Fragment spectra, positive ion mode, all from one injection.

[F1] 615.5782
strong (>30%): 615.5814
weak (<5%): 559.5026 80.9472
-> Likely inorganic or metal-containing ion. A better scan would help confirm this. It comes off at 11.6 min.

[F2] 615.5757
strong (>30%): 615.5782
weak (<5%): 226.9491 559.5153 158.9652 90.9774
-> Likely inorganic or metal-containing ion. It comes off at 11.6 min.

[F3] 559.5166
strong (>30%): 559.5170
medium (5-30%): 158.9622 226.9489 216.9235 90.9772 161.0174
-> Likely inorganic or metal-containing ion. It comes off at 11.9 min.

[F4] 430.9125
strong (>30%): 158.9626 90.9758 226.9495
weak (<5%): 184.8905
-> Reads as salt cluster ion (C6H6O12Na7+). It comes off at 12.1 min.

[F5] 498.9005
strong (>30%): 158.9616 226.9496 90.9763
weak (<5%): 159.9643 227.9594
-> Reads as salt cluster ion (C7H3O10F6Na6+). It comes off at 12.1 min.

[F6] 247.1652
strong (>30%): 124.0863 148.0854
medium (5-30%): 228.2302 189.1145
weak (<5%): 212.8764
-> Best ion formula, uncertain: C12H19N6+. It comes off at 12.2 min.
Fragment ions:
  m/z 148.0854 C8H10N3+ loss of C4H9N3
  m/z 124.0863 C6H10N3+ loss of C6H9N3

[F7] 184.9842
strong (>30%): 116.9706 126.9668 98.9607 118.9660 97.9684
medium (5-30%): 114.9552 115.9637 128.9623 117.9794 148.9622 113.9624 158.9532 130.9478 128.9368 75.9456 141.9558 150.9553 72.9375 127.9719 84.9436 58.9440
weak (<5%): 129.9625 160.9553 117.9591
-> Likely inorganic or metal-containing ion. It comes off at 12.2 min.

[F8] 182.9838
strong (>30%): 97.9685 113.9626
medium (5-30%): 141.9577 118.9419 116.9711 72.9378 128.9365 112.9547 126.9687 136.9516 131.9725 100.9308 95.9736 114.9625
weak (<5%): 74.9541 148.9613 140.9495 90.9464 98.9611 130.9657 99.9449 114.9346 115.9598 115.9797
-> Likely inorganic or metal-containing ion. It comes off at 12.3 min.

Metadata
Organism: Mus musculus
MS platform: maXis
Study design: Mice expressing Cre in ChAT or TH neurons were given DREADD stimulation or control injections, and fecal pellets (before and after injection) and cecal content were profiled by metabolomics. The design compares activated versus control mice, across time and gut site.
Time: pre-injection day 1
Method: C18 UHPLC maXis positive
Genotype: TH-Cre
Material: fecal pellet
Treatment: control (no stimulation)
Latitude and longitude as deposited: 34.15 N, 118.14 W
Extract: 50% methanol
Title: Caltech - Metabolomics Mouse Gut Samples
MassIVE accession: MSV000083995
